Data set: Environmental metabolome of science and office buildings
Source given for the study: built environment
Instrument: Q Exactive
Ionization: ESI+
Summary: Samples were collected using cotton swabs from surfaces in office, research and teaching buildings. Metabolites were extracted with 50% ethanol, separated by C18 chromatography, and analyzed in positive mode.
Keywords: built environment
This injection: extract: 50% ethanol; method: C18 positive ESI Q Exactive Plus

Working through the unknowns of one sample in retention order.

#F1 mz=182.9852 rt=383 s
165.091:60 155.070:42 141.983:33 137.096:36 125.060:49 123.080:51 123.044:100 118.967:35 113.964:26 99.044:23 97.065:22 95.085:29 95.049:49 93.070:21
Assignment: Likely inorganic or metal-containing ion. A better scan would help confirm this. Confidence 0.78.

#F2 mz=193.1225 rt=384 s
193.122:100[precursor] 175.148:14 175.112:8[C12H15O+ (loss of H2O)] 161.060:44 147.117:14[C11H15+ (loss of CH2O2)] 135.117:17[C10H15+ (loss of C2H2O2)] 135.080:10[C9H11O+ (loss of C3H6O)] 135.044:12[C8H7O2+ (loss of C4H10)] 133.101:17[C10H13+ (loss of C2H4O2)] 133.065:25[C9H9O+ (loss of C3H8O)] 107.086:9[C8H11+ (loss of C4H6O2)] 105.070:17[C8H9+ (loss of C4H8O2)] 95.086:10[C7H11+ (loss of C5H6O2)] 93.070:9[C7H9+]
Assignment: Composition C12H17O2+; not identified further. Confidence 1.00.

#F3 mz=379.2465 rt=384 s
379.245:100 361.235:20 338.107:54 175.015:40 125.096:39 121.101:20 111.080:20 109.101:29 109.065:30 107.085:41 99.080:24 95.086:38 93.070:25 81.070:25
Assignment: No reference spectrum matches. No formula scored well. Losses from the precursor: H2O to 361.235. Low-mass fragments fit 125.096 C8H13O+, 121.101 C9H13+, 111.080 C7H11O+, 109.101 C8H13+, 109.065 C7H9O+, 107.085 C8H11+, 99.080 C6H11O+, 95.086 C7H11+, 93.070 C7H9+, 81.070 C6H9+.

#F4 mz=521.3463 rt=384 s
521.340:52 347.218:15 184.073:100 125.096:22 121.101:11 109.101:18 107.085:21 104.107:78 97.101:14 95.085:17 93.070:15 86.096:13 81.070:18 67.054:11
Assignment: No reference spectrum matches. No formula scored well. Low-mass fragments fit 125.096 C8H13O+, 121.101 C9H13+, 109.101 C8H13+, 107.085 C8H11+, 104.107 C5H14NO+, 97.101 C7H13+, 95.085 C7H11+, 93.070 C7H9+, 86.096 C5H12N+, 81.070 C6H9+, 67.054 C5H7+. Often a marker: 104.107 (choline); isomers are possible.

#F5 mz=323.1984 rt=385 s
323.198:4[precursor] 267.135:11[C11H24O5P+ (loss of C4H8)] 211.073:27[C7H16O5P+] 193.062:6[C7H14O4P+] 178.026:4 155.010:17[C3H8O5P+] 138.003:2 137.000:100[C3H6O4P+] 81.070:2
Assignment: Likely butyl 3-dibutoxyphosphorylpropanoate, CCCCOC(=O)CCP(=O)(OCCCC)OCCCC (C15H31O5P, [M+H]+). Likely class: Organic phosphonic acids and derivatives. Confidence 0.73.
Possible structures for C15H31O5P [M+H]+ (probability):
  butyl 3-dibutoxyphosphorylpropanoate, CCCCOC(=O)CCP(=O)(OCCCC)OCCCC (0.73)
  other (0.27)

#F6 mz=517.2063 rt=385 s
459.249:4 351.144:2 193.086:13[C11H13O3+] 150.063:5 149.060:100[C9H9O2+] 113.060:5[C6H9O2+] 111.081:2 107.086:2 105.033:13[C7H5O+] 104.107:6 93.070:4[C7H9+]
Assignment: Best ion formula, uncertain: C27H33O10+. Confidence 0.64.
Possible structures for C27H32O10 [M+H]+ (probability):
  O=C(CCCC(=O)OCCOCCOC(=O)c1ccccc1)OCCOCCOC(=O)c1ccccc1 (in silico) (0.11)
  other (0.89)

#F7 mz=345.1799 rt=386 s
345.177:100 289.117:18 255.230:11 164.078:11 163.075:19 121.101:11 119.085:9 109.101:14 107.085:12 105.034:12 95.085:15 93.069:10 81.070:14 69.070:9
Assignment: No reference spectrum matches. Tentative formulas, best first: C15H31NaO5P+ (score 0.12, explains 81%). Losses from the precursor: C4H8 to 289.117. Low-mass fragments fit 121.101 C9H13+, 119.085 C9H11+, 109.101 C8H13+, 107.085 C8H11+, 95.085 C7H11+, 93.069 C7H9+, 81.070 C6H9+, 69.070 C5H9+.

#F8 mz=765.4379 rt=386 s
765.437:100[precursor] 578.337:5 577.335:19 437.214:12[C21H34NaO8+] 352.217:3 351.214:21[C18H32NaO5+] 227.127:14[C12H19O4+] 211.094:14[C9H16NaO4+] 189.112:8[C9H17O4+] 125.096:9[C8H13O+] 107.086:5[C8H11+] 97.101:5[C7H13+] 95.086:3[C7H11+] 67.054:3[C5H7+]
Assignment: Likely formula C39H66O13 ([M+Na]+, ion C39H66NaO13+). Confidence 0.81.

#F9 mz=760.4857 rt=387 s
569.331:17[C30H49O10+] 415.232:34[C21H35O8+] 399.238:22[C21H35O7+] 397.222:23[C21H33O7+] 293.211:27[C18H29O3+] 275.200:17[C18H27O2+] 245.138:11[C12H21O5+] 227.128:100[C12H19O4+] 193.122:13[C12H17O2+] 189.112:56[C9H17O4+] 125.096:47[C8H13O+] 109.101:14[C8H13+] 107.085:12[C8H11+] 97.101:27[C7H13+]
Assignment: Likely formula C39H66O13 ([M+NH4]+, ion C39H70NO13+). Confidence 0.88.

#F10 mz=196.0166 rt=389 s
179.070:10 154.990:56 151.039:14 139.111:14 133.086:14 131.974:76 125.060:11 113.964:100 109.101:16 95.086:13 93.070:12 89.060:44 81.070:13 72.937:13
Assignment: Likely iron adduct ion: FeC6H10N3O+. Confidence 0.60.

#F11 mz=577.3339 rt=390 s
577.331:100[precursor] 559.279:24 395.199:7 361.199:12[C19H30NaO5+] 279.138:7[C19H19O2+] 275.125:26[C14H20NaO4+] 133.065:11[C9H9O+] 125.096:8[C8H13O+] 123.043:15[C7H7O2+] 109.101:7[C8H13+] 107.085:8[C8H11+] 107.049:20[C7H7O+] 95.085:8[C7H11+] 81.070:8[C6H9+]
Assignment: Likely formula C30H50O9 ([M+Na]+, ion C30H50NaO9+). A better scan would help confirm this. Confidence 0.71.

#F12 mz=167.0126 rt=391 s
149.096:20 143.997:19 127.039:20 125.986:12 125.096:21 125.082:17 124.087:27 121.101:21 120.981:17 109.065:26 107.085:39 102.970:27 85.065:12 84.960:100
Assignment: Likely calcium adduct ion: CaC5H7N2O2+. Confidence 0.54.

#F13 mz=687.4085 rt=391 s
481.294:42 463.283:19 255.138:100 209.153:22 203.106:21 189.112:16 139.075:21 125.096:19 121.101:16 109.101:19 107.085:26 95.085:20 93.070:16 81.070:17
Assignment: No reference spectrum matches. Tentative formulas, best first: C39H59O10+ (score 0.34, explains 100%). Low-mass fragments fit 139.075 C8H11O2+, 125.096 C8H13O+, 121.101 C9H13+, 109.101 C8H13+, 107.085 C8H11+, 95.085 C7H11+, 93.070 C7H9+, 81.070 C6H9+.

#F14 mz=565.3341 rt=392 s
565.333:100[precursor] 405.221:5 393.223:9[C20H34NaO6+] 321.201:4 133.100:4 125.096:8[C8H13O+] 123.041:6[C5H8NaO2+] 109.101:7[C8H13+] 107.085:5[C8H11+] 97.101:6[C7H13+] 95.085:7[C7H11+] 93.070:6[C7H9+] 83.085:4[C6H11+] 67.054:4[C5H7+]
Assignment: Best ion formula, uncertain: C29H50NaO9+.

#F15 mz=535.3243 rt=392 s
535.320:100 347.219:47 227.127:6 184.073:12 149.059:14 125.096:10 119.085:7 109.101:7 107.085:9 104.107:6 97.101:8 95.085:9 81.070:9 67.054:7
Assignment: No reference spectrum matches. No formula scored well. Low-mass fragments fit 125.096 C8H13O+, 119.085 C9H11+, 109.101 C8H13+, 107.085 C8H11+, 104.107 C5H14NO+, 97.101 C7H13+, 95.085 C7H11+, 81.070 C6H9+, 67.054 C5H7+.

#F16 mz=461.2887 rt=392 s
461.288:100[precursor] 401.234:11 373.236:20[C23H33O4+ (loss of C4H8O2)] 355.227:17[C23H31O3+] 327.232:19[C22H31O2+] 151.112:11[C10H15O+] 133.101:11[C10H13+] 125.096:12[C8H13O+] 121.101:14[C9H13+] 109.101:14[C8H13+] 107.085:21[C8H11+] 95.085:14[C7H11+] 93.070:11[C7H9+] 81.070:13[C6H9+]
Assignment: Composition C27H41O6+; not identified further. A better scan would help confirm this. Confidence 0.91.

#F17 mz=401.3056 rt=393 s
401.306:100[precursor] 383.295:10[C26H39O2+ (loss of H2O)] 311.294:16 147.117:7[C11H15+] 135.117:7[C10H15+] 133.101:5[C10H13+] 125.096:6[C8H13O+] 113.096:7[C7H13O+] 109.101:6[C8H13+] 107.085:5[C8H11+] 97.101:5[C7H13+] 95.086:6[C7H11+] 83.085:5[C6H11+] 81.070:11[C6H9+]
Assignment: Best ion formula, uncertain: C26H41O3+. Confidence 0.88.
Possible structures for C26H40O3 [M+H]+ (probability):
  Inecalcitol, CC(CC#CC(C)(C)O)C1CCC2C(=CC=C3CC(O)CC(O)C3)CCCC21C (0.21)
  CCC(=O)CCC(C)C1CCC2C3C(=O)C=C4CC(O)CCC4(C)C3CCC12C (in silico) (0.05)
  CC(=O)C(C)CC(C)C1CCC2C3C(=O)CC4CC(=O)CCC4(C)C3CCC12C (0.05)
  CC=C1C(=O)C2C(CCC3(C)C(C(C)CCC=O)CCC23)C2(C)CCC(O)CC12 (0.04)
  other (0.65)

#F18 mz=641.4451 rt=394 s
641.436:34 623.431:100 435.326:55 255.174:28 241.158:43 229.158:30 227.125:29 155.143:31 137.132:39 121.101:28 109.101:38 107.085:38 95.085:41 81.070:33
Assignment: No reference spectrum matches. No formula scored well. Low-mass fragments fit 155.143 C10H19O+, 137.132 C10H17+, 121.101 C9H13+, 109.101 C8H13+, 107.085 C8H11+, 95.085 C7H11+, 81.070 C6H9+.

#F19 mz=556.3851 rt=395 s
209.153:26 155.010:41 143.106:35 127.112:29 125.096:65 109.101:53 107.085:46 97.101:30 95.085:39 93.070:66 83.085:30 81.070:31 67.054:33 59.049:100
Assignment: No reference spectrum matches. Tentative formulas, best first: C30H54NO8+ (score 0.40, explains 95%). Low-mass fragments fit 143.106 C8H15O2+, 127.112 C8H15O+, 125.096 C8H13O+, 109.101 C8H13+, 107.085 C8H11+, 97.101 C7H13+, 95.085 C7H11+, 93.070 C7H9+, 83.085 C6H11+, 81.070 C6H9+, 67.054 C5H7+, 59.049 C3H7O+.

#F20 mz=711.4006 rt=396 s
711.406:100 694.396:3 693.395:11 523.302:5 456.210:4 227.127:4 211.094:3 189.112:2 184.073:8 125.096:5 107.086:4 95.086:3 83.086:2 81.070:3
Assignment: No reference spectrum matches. No formula scored well. Low-mass fragments fit 125.096 C8H13O+, 107.086 C8H11+, 95.086 C7H11+, 83.086 C6H11+, 81.070 C6H9+.

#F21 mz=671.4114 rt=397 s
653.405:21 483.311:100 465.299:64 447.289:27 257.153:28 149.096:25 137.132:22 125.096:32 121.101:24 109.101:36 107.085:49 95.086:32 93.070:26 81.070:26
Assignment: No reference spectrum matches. No formula scored well. Low-mass fragments fit 149.096 C10H13O+, 137.132 C10H17+, 125.096 C8H13O+, 121.101 C9H13+, 109.101 C8H13+, 107.085 C8H11+, 95.086 C7H11+, 93.070 C7H9+, 81.070 C6H9+.

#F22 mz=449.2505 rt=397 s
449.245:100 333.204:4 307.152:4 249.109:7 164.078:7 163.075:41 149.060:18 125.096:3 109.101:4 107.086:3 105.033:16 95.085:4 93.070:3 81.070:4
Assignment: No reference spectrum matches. Tentative formulas, best first: C23H38NaO7+ (score 0.23, explains 84%). Low-mass fragments fit 125.096 C8H13O+, 109.101 C8H13+, 107.086 C8H11+, 95.085 C7H11+, 93.070 C7H9+, 81.070 C6H9+.

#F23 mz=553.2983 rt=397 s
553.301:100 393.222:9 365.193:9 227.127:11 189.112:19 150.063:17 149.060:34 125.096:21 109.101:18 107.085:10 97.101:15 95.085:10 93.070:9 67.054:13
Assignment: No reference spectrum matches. No formula scored well. Low-mass fragments fit 125.096 C8H13O+, 109.101 C8H13+, 107.085 C8H11+, 97.101 C7H13+, 95.085 C7H11+, 93.070 C7H9+, 67.054 C5H7+.

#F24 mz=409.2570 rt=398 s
409.255:100[precursor] 257.045:37 227.127:69[C12H19O4+] 211.169:24[C13H23O2+] 163.112:57[C11H15O+] 145.101:25[C11H13+] 135.117:34[C10H15+] 127.112:32[C8H15O+] 125.096:66[C8H13O+] 109.101:25[C8H13+] 107.085:62[C8H11+] 95.085:48[C7H11+] 81.070:30[C6H9+] 57.070:48[C4H9+]
Assignment: Best ion formula, uncertain: C21H38NaO6+. Another ion of the same compound would help confirm this. Confidence 0.55.

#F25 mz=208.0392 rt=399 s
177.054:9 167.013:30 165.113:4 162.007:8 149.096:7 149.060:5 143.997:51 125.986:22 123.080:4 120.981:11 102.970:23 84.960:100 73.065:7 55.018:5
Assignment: Likely calcium adduct ion: CaC7H10N3O2+. Confidence 0.63.

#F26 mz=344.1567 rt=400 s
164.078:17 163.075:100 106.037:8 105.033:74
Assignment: Tentatively Di(propylene glycol) dibenzoate, CC(COCC(C)OC(=O)c1ccccc1)OC(=O)c1ccccc1 (C20H22O5, [M+H]+). Likely class: Benzene and substituted derivatives. The selected precursor is its M+1 isotope peak. Confidence 0.56.

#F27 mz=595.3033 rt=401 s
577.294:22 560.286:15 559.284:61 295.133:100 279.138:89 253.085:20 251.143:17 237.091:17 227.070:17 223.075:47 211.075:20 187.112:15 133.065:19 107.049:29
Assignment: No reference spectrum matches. Tentative formulas, best first: C38H43O6+ (score 0.63, explains 93%); C30H47N2O8S+ (score 0.27, explains 96%). If C38H43O6+: main product ions: 577.294 C38H41O5+, 559.284 C38H39O4+, 295.133 C19H19O3+, 279.138 C19H19O2+, 253.085 C16H13O3+, 251.143 C18H19O+, 237.091 C16H13O2+, 227.070 C14H11O3+, 223.075 C15H11O2+, 211.075 C14H11O2+, 187.112 C13H15O+, 133.065 C9H9O+, 107.049 C7H7O+. Losses from the precursor: H2O to 577.294, 2 H2O to 559.284.

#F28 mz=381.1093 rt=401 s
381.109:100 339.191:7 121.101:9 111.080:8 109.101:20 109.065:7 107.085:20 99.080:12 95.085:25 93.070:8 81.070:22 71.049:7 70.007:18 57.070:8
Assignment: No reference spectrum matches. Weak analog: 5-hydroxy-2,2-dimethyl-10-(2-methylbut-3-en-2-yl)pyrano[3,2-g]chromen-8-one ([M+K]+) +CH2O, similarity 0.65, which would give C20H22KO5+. Tentative formulas, best first: C23H18NaO4+ (score 0.11, explains 89%). Low-mass fragments fit 121.101 C9H13+, 111.080 C7H11O+, 109.101 C8H13+, 109.065 C7H9O+, 107.085 C8H11+, 99.080 C6H11O+, 95.085 C7H11+, 93.070 C7H9+, 81.070 C6H9+, 71.049 C4H7O+, 57.070 C4H9+.

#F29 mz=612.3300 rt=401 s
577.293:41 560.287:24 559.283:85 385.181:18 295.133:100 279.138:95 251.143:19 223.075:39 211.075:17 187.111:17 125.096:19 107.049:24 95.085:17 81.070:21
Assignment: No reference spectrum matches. No formula scored well. Losses from the precursor: H2O + NH3 to 577.293. Low-mass fragments fit 125.096 C8H13O+, 107.049 C7H7O+, 95.085 C7H11+, 81.070 C6H9+.
